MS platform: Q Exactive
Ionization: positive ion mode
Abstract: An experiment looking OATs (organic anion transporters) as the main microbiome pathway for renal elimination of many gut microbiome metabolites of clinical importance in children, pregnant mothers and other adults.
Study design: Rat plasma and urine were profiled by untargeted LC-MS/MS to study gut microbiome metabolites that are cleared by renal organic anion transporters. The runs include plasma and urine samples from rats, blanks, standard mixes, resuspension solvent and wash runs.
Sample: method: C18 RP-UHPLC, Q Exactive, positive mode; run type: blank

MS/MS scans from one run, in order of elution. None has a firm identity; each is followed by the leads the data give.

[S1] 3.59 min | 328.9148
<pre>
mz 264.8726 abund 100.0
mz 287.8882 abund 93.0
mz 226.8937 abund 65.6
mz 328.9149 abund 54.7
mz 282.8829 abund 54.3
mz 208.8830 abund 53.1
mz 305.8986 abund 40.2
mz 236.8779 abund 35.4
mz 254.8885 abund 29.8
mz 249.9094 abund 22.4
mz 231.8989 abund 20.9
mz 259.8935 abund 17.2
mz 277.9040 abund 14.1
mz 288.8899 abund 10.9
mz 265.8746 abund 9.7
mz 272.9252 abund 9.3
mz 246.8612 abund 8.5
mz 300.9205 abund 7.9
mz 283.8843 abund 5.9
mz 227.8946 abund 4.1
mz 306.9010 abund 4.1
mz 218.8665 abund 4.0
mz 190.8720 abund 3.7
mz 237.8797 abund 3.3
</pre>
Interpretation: Reads as inorganic or metal-containing ion.

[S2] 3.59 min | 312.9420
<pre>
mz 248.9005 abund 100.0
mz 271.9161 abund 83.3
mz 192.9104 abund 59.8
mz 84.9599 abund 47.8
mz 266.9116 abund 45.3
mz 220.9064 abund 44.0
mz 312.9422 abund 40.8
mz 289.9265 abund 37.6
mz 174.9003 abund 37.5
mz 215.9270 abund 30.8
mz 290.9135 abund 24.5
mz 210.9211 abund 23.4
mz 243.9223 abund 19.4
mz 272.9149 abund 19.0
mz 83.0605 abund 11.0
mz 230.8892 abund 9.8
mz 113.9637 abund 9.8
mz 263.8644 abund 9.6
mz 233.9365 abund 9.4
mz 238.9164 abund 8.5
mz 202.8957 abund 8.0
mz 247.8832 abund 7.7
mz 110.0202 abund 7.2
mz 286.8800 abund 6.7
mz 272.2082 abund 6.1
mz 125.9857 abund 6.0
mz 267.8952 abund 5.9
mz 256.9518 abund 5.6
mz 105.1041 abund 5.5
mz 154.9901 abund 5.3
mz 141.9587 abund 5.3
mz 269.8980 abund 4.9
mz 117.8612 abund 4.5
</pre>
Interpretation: Reads as inorganic or metal-containing ion.

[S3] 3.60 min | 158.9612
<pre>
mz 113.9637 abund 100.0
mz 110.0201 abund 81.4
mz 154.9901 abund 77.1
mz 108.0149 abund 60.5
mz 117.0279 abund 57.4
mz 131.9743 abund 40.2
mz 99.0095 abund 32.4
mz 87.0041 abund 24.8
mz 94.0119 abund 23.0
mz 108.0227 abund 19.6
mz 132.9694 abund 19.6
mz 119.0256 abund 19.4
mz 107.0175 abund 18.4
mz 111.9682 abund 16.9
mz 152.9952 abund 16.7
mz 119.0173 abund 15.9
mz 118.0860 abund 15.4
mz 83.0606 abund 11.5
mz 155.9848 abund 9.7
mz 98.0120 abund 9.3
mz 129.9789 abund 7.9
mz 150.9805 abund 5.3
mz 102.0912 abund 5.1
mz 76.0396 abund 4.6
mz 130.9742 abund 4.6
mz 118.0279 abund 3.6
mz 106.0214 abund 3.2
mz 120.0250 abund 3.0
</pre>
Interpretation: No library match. Formula: undetermined.

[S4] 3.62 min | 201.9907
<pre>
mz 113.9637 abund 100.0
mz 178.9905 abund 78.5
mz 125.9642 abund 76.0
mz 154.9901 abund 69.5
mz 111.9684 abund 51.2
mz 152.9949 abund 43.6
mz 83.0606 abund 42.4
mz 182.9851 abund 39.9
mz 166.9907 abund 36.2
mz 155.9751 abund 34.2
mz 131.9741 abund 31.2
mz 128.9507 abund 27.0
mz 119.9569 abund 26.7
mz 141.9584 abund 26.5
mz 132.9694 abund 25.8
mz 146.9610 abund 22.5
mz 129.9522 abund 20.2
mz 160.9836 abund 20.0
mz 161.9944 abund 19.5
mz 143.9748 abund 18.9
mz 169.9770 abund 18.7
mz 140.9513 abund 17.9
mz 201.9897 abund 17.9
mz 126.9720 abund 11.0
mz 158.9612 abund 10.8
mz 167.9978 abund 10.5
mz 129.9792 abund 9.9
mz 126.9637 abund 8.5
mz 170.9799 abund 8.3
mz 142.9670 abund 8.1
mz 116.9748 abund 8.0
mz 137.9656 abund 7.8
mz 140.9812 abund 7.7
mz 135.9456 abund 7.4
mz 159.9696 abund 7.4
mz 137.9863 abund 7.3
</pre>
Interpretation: Reads as inorganic or metal-containing ion.

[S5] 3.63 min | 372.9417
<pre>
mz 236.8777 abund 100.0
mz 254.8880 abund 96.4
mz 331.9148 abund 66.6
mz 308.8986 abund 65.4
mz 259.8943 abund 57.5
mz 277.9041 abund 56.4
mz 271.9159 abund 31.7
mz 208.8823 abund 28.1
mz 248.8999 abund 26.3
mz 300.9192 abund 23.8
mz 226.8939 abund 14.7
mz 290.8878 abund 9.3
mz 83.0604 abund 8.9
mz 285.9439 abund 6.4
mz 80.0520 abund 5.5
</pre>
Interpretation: Reads as inorganic or metal-containing ion.

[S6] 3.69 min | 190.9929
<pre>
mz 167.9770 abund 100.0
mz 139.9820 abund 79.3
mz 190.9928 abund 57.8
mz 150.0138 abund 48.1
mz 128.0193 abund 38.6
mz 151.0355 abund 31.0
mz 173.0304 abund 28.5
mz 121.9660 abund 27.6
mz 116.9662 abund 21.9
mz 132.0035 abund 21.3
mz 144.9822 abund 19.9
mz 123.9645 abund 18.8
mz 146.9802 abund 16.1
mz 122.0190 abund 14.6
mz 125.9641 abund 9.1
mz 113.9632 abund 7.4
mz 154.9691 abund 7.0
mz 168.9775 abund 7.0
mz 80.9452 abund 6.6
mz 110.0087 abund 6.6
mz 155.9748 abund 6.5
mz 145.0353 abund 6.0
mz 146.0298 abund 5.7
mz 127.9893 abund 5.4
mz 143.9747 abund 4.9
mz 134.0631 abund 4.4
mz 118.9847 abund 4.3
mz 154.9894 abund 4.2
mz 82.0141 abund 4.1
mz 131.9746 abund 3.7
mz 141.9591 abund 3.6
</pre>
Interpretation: Reads as inorganic or metal-containing ion. A better scan would help confirm this.

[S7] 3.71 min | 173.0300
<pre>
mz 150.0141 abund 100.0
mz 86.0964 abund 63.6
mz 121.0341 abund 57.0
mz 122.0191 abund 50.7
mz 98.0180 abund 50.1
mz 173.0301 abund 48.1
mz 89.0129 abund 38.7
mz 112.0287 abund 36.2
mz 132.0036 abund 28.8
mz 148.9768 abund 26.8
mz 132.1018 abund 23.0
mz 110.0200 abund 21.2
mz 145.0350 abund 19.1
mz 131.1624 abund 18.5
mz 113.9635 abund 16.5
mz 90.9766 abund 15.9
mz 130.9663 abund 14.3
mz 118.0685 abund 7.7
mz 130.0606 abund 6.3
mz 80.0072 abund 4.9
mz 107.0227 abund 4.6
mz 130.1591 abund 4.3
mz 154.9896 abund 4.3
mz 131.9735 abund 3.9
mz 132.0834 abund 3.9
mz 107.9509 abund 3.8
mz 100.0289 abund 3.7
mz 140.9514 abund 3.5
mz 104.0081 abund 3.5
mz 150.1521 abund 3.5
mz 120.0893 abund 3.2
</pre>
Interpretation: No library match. Formula: undetermined. Neutral losses: CO to 145.0350.

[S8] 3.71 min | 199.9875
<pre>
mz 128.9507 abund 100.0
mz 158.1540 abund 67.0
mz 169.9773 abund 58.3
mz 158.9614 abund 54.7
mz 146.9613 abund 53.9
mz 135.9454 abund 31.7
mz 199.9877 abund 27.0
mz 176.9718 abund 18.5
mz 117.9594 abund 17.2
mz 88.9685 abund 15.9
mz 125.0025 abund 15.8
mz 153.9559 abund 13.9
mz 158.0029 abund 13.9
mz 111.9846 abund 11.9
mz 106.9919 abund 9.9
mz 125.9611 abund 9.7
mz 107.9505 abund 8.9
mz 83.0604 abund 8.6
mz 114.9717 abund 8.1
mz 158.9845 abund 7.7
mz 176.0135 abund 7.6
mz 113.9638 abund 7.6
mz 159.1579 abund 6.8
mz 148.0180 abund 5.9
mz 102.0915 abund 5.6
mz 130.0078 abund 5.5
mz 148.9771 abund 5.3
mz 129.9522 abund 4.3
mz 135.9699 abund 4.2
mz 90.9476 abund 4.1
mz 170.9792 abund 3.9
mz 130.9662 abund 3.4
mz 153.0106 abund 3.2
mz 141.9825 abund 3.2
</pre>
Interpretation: Likely iron adduct ion: FeC5H8N2O3+.

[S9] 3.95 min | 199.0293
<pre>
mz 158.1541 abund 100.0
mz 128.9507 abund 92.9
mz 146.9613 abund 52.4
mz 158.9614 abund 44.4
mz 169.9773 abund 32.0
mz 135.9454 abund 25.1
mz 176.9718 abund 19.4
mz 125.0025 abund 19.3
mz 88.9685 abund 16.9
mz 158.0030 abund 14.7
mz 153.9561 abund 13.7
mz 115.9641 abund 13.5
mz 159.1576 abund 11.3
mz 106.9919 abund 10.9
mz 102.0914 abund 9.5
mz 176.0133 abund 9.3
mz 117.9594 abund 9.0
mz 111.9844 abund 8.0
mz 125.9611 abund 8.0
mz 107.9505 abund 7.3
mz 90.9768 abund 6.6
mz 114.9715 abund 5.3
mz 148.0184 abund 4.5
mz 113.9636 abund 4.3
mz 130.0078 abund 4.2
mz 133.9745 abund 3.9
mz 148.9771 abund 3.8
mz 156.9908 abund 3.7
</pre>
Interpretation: Likely iron adduct ion: FeC7H13NO2+.

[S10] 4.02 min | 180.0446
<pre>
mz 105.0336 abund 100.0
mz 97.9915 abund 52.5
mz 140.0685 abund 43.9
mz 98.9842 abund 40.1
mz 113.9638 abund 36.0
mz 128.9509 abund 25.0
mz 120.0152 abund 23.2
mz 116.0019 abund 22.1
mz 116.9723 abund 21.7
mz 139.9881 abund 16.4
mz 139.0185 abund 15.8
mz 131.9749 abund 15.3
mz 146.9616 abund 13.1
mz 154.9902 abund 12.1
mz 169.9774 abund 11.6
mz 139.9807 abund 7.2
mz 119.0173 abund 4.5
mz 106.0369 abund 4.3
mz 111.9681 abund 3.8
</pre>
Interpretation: Likely calcium adduct ion: CaC6H10N3O+. A better scan would help confirm this.

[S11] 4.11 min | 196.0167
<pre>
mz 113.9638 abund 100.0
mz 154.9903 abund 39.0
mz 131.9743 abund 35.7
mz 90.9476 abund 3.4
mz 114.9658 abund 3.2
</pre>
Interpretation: Reads as inorganic or metal-containing ion.

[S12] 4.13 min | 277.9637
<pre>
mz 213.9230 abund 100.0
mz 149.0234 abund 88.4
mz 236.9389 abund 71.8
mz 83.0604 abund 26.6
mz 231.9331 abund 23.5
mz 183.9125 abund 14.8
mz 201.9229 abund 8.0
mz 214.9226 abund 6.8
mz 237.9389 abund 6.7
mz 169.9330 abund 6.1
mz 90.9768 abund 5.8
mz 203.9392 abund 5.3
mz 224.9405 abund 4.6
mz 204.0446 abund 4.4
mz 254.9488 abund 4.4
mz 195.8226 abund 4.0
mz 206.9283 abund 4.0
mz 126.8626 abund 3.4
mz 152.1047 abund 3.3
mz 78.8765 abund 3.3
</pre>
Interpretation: Reads as inorganic or metal-containing ion.

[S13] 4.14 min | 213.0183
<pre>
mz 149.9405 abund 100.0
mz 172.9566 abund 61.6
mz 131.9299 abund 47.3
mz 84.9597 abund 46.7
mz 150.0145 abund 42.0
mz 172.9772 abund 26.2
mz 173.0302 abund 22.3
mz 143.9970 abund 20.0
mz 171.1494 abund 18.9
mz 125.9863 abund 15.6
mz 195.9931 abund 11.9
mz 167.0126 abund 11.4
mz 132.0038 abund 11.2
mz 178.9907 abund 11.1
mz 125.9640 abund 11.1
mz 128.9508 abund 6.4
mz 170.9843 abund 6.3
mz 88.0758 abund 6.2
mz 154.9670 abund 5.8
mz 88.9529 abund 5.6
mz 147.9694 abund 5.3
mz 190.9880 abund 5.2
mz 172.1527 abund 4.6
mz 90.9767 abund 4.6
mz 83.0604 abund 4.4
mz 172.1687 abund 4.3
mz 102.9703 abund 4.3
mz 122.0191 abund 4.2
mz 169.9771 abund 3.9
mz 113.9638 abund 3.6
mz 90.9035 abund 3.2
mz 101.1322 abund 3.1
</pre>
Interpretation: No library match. Formula: undetermined. Neutral losses: CH2O2 to 167.0126.

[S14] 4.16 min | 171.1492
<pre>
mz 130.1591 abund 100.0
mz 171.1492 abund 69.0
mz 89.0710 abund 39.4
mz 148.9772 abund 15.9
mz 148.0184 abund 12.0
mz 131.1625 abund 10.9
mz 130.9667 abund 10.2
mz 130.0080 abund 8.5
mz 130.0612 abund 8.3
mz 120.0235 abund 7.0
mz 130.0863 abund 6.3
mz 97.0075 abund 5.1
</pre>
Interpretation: Ion formula probably C9H19N2O+. This spectrum alone may not be enough to confirm it. Some main peaks are unassigned, so the spectrum may be mixed.

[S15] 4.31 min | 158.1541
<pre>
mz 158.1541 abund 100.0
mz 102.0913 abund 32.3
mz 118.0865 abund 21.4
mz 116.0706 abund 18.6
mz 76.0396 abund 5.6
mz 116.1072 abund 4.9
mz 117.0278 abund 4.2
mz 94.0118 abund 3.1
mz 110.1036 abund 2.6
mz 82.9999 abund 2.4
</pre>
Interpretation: Ion C9H20NO+, likely [M+H]+ of C9H19NO; structure open.

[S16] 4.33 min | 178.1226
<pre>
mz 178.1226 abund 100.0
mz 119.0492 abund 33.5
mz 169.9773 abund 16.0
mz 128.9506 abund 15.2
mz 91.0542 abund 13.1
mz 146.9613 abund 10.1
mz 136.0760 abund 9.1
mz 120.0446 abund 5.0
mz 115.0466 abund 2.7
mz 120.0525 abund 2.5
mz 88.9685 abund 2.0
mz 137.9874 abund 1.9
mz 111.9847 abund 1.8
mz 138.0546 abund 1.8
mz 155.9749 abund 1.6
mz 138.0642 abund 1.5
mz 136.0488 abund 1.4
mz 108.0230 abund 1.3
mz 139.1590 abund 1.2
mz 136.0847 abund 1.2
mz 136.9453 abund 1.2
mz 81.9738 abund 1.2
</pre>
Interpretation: Ion formula C11H16NO+; adduct and structure open. A better scan would help confirm this.
Chance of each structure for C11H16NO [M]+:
- (2-formylphenyl)methyl-trimethylazanium, C[N+](C)(C)Cc1ccccc1C=O, p=0.30
- trimethyl-(4-methylbenzoyl)azanium, Cc1ccc(C(=O)[N+](C)(C)C)cc1, p=0.15
- (4-formylphenyl)methyl-trimethylazanium, C[N+](C)(C)Cc1ccc(C=O)cc1, p=0.05
- trimethyl(phenacyl)azanium, C[N+](C)(C)CC(=O)c1ccccc1, p=0.05
- (3-formylphenyl)methyl-trimethylazanium, C[N+](C)(C)Cc1cccc(C=O)c1, p=0.04
- something else, p=0.41
